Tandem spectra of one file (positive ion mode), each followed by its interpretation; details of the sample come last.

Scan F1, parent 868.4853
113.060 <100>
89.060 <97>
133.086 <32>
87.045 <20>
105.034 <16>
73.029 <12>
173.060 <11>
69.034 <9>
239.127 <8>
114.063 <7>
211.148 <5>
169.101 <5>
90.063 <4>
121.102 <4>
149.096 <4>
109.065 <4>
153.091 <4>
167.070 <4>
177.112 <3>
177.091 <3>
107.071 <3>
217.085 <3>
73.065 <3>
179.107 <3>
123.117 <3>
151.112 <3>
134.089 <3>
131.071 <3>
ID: Fragments with one fitting formula: 89.060 C4H9O2+, 87.045 C4H7O2+, 73.029 C3H5O2+. Commonly read as 89.060 (polyethylene glycol unit), though other structures fit. Retention 852 s.

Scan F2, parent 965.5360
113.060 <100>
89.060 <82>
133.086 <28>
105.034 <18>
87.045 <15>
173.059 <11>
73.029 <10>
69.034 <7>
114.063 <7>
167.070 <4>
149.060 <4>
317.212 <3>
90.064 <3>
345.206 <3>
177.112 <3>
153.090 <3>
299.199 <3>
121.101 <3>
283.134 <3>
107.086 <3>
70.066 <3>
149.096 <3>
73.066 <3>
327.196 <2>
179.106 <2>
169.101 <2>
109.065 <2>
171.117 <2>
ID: Fragments with one fitting formula: 89.060 C4H9O2+, 87.045 C4H7O2+, 73.029 C3H5O2+. Commonly read as 89.060 (polyethylene glycol unit), though other structures fit. Retention 853 s.

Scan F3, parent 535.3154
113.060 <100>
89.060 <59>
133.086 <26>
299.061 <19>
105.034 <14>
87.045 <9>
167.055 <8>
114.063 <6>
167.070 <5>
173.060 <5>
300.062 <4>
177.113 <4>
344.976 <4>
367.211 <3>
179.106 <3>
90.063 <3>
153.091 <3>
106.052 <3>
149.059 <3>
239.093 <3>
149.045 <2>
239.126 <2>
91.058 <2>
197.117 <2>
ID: Ion formula probably C26H47O11+. The call may need more than this one scan. Estimated probability 0.65. Retention 855 s.
Fragment ions: 167.070 C9H11O3+ | 167.055 C5H11O6+ | 113.060 C6H9O2+ | 105.034 C7H5O+ | 89.060 C4H9O2+ | 87.045 C4H7O2+
Ranked candidates for C26H46O11 [M+H]+: 0.37 OCCOCCOCCOCCOCCOCCOCCOCCOCCOCCOc1ccccc1 | 0.63 none of these

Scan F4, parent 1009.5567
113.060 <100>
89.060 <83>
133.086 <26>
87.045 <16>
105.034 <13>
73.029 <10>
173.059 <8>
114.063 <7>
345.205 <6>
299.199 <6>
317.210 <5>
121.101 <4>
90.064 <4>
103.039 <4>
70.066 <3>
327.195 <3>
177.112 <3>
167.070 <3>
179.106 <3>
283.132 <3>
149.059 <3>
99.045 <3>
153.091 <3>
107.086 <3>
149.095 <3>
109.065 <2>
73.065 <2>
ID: Fragments with one fitting formula: 89.060 C4H9O2+, 87.045 C4H7O2+, 73.029 C3H5O2+. Commonly read as 89.060 (polyethylene glycol unit), though other structures fit. Retention 855 s.

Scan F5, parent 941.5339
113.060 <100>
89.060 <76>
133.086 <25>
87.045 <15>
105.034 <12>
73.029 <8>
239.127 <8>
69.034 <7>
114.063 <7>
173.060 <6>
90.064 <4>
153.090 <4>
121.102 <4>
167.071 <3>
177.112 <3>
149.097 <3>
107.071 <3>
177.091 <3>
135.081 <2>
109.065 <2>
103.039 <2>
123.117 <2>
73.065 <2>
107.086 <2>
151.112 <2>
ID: Fragments with one fitting formula: 89.060 C4H9O2+, 87.045 C4H7O2+, 73.029 C3H5O2+. Commonly read as 89.060 (polyethylene glycol unit), though other structures fit. Retention 856 s.

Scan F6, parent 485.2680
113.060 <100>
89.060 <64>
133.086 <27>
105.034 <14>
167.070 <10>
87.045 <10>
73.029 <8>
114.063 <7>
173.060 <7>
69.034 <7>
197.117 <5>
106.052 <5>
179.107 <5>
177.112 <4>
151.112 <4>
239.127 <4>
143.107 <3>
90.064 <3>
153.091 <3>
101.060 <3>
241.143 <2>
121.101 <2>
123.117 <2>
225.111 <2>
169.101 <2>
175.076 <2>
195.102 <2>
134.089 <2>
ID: Fragments with one fitting formula: 89.060 C4H9O2+, 87.045 C4H7O2+, 73.029 C3H5O2+. Commonly read as 89.060 (polyethylene glycol unit), though other structures fit. Retention 856 s.

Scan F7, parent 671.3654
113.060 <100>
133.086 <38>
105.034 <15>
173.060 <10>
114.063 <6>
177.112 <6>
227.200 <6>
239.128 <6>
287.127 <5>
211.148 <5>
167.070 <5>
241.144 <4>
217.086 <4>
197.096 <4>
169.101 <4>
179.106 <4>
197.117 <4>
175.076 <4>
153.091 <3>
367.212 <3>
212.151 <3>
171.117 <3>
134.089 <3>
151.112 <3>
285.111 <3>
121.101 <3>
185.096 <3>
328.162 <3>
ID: Ion formula probably C34H55O13+. Another ion of the same compound would help confirm this. Estimated probability 0.81. Retention 856 s.
Fragment ions: 287.127 C17H19O4+ | 241.144 C13H21O4+ | 239.128 C13H19O4+ | 227.200 C14H27O2+ | 217.086 C13H13O3+ | 211.148 C16H19+ | 197.096 C14H13O+ | 177.112 C8H17O4+ | 169.101 C13H13+ | 167.070 C9H11O3+ | 113.060 C6H9O2+ | 105.034 C7H5O+

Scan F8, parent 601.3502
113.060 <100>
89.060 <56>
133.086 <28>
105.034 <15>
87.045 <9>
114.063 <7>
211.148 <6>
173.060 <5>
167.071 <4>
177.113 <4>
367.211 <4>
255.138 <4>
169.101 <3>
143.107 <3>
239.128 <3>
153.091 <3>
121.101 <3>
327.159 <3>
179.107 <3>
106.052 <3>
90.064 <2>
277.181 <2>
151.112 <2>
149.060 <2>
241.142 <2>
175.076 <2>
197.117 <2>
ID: Fragments with one fitting formula: 89.060 C4H9O2+, 87.045 C4H7O2+. Commonly read as 89.060 (polyethylene glycol unit), though other structures fit. Tentative formulas, best first: C31H54O9P+ 0.35. Retention 857 s.

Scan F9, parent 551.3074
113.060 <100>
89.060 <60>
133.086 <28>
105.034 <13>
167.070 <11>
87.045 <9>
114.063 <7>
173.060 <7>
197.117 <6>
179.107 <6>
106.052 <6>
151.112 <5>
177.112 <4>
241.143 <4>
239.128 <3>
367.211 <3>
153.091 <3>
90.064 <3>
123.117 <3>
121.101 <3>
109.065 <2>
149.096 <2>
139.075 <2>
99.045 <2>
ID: Fragments with one fitting formula: 89.060 C4H9O2+, 87.045 C4H7O2+. Commonly read as 89.060 (polyethylene glycol unit), though other structures fit. Retention 857 s.

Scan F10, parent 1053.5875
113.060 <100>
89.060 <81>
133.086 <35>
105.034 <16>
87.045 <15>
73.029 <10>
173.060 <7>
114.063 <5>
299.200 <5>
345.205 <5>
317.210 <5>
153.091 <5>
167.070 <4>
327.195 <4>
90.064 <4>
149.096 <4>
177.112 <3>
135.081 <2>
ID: Fragments with one fitting formula: 89.060 C4H9O2+, 87.045 C4H7O2+, 73.029 C3H5O2+. Commonly read as 89.060 (polyethylene glycol unit), though other structures fit. Retention 857 s.

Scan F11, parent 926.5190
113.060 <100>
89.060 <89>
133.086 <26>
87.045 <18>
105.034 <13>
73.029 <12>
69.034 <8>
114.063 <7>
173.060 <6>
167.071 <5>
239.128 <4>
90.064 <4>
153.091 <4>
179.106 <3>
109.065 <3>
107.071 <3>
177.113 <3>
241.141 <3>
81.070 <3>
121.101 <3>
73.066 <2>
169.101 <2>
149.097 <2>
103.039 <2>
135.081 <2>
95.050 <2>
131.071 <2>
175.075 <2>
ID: Ion formula probably C47H76NO17+. Estimated probability 0.53. Retention 857 s.
Fragment ions: 167.071 C9H11O3+ | 113.060 C6H9O2+ | 105.034 C7H5O+ | 89.060 C4H9O2+ | 87.045 C4H7O2+ | 73.029 C3H5O2+ | 69.034 C4H5O+

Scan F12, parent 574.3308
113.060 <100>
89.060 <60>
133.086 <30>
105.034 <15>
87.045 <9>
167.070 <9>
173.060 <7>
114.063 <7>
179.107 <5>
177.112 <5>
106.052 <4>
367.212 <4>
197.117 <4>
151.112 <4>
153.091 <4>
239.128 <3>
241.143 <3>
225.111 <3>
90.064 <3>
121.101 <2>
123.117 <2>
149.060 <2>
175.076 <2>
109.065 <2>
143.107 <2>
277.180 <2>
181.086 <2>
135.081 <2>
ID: Ion formula probably C25H52NO11S+. The call may need more than this one scan. Estimated probability 0.57. Retention 858 s.
Fragment ions: 197.117 C11H17O3+ | 179.107 C11H15O2+ | 177.112 C8H17O4+ | 167.070 C9H11O3+ | 113.060 C6H9O2+ | 105.034 C7H5O+ | 89.060 C4H9O2+ | 87.045 C4H7O2+

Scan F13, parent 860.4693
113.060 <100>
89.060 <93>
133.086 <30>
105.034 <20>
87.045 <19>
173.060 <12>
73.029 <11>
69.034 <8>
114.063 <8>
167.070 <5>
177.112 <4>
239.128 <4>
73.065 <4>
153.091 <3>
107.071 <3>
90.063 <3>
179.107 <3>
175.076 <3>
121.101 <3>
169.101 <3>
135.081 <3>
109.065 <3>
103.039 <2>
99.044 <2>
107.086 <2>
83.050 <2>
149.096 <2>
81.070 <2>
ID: Fragments with one fitting formula: 89.060 C4H9O2+, 87.045 C4H7O2+, 73.029 C3H5O2+. Commonly read as 89.060 (polyethylene glycol unit), though other structures fit. Retention 858 s.

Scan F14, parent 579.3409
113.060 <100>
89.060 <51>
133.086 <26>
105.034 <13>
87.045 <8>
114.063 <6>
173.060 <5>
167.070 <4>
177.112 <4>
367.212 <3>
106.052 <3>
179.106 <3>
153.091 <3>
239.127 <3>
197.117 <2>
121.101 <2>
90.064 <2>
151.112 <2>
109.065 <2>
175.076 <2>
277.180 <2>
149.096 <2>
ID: Ion formula probably C26H52NaO12+. Another ion of the same compound would help confirm this. Estimated probability 0.61. Retention 859 s.
Fragment ions: 113.060 C6H9O2+ | 105.034 C7H5O+ | 89.060 C4H9O2+ | 87.045 C4H7O2+

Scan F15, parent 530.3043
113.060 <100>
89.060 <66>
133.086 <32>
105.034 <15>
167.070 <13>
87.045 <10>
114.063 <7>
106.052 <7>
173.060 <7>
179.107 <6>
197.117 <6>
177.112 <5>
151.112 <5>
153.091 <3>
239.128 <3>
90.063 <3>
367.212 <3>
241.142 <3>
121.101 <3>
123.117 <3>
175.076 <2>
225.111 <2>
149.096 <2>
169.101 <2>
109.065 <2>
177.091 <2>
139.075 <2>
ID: Fragments with one fitting formula: 89.060 C4H9O2+, 87.045 C4H7O2+. Commonly read as 89.060 (polyethylene glycol unit), though other structures fit. Retention 859 s.

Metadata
Sample origin: Theonella swinhoei
Instrument: Q Exactive
Study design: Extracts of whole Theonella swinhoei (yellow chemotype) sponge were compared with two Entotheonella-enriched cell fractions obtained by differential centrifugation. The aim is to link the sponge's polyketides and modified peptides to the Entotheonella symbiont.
Sample metadata: strain: yellow chemotype
Title: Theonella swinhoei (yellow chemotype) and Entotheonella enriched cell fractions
